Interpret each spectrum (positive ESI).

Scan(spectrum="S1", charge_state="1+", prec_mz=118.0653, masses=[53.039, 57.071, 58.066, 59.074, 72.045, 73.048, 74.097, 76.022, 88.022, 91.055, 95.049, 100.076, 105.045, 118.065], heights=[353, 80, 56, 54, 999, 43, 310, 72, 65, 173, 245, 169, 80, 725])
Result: Losses from the precursor: HCN to 91.055. Peaks explained: 91.055 C7H7+, 53.039 C4H5+. The ion is C8H8N+. Retention 65.0 min.

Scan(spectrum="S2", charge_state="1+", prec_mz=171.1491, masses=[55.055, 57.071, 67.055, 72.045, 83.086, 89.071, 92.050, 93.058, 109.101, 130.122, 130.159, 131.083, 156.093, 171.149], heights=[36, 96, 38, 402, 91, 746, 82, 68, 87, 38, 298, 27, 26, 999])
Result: Fragment formulas: 89.071 C3H9N2O+, 83.086 C6H11+, 72.045 C3H6NO+, 57.071 C4H9+. Tentatively 3-Cyclohexyl-1,1-dimethylurea, CN(C)C(=O)NC1CCCCC1 (C9H18N2O, [M+H]+). Confidence 0.51. Retention 65.0 min.
Chance of each structure for C9H18N2O [M+H]+: 3-Cyclohexyl-1,1-dimethylurea, CN(C)C(=O)NC1CCCCC1: 0.51 | something else: 0.49

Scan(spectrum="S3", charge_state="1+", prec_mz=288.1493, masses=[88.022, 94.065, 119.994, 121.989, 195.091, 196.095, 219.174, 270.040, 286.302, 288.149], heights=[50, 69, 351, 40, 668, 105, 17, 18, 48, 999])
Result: Main product ions: 195.091 C13H11N2+, 94.065 C6H8N+. Tentatively Triphenylguanidine, c1ccc(N=C(Nc2ccccc2)Nc2ccccc2)cc1 or a related isomer (C19H17N3, [M+H]+). Likely class: Benzene and substituted derivatives. Confidence 0.57. Retention 65.0 min.
Chance of each structure for C19H17N3 [M+H]+: Triphenylguanidine, c1ccc(N=C(Nc2ccccc2)Nc2ccccc2)cc1: 0.47 | C.I. Basic Red 9, N=C1C=CC(=C(c2ccc(N)cc2)c2ccc(N)cc2)C=C1: 0.03 | something else: 0.50

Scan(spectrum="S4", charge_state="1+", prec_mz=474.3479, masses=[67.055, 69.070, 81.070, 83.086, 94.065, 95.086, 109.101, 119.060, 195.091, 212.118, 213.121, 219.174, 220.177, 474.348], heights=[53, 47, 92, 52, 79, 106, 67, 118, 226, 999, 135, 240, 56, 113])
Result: Fragments with one fitting formula: 119.060 C7H7N2+, 109.101 C8H13+, 95.086 C7H11+, 94.065 C6H8N+, 81.070 C6H9+. Retention 65.0 min.

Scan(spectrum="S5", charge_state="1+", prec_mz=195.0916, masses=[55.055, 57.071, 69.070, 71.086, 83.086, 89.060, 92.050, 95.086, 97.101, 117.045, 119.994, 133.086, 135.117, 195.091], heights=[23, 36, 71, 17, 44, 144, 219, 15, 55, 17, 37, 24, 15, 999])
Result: Assigned ions: 117.045 C7H5N2+, 92.050 C6H6N+. The ion is C13H11N2+. Possibly formed in the source. Retention 65.0 min.

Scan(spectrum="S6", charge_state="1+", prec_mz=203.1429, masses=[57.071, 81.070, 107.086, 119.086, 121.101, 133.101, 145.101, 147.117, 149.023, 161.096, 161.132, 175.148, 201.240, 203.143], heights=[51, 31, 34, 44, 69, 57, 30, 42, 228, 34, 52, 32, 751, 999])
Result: Fragments: 161.132 C12H17+, 133.101 C10H13+, 121.101 C9H13+, 57.071 C4H9+. Best ion formula, uncertain: C14H19O+. Retention 65.0 min.

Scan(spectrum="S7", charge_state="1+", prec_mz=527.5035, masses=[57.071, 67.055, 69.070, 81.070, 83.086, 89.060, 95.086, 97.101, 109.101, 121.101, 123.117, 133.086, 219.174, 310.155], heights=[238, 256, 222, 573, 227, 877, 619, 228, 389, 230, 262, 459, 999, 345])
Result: Fragments with one fitting formula: 133.086 C6H13O3+, 109.101 C8H13+, 95.086 C7H11+, 89.060 C4H9O2+, 81.070 C6H9+. Retention 65.0 min.

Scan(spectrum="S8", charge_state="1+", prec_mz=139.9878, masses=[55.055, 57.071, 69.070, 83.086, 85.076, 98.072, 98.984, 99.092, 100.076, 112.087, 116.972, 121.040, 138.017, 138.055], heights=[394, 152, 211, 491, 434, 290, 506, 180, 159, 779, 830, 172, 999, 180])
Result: No confident match or formula. Retention 65.0 min.

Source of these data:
Species: Nelumbo nucifera
Acquired on: Q Exactive
Study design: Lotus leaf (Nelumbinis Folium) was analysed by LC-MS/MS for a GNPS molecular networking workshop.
Method: Q Exactive
Material: leaf
Title: Workshop molecular network
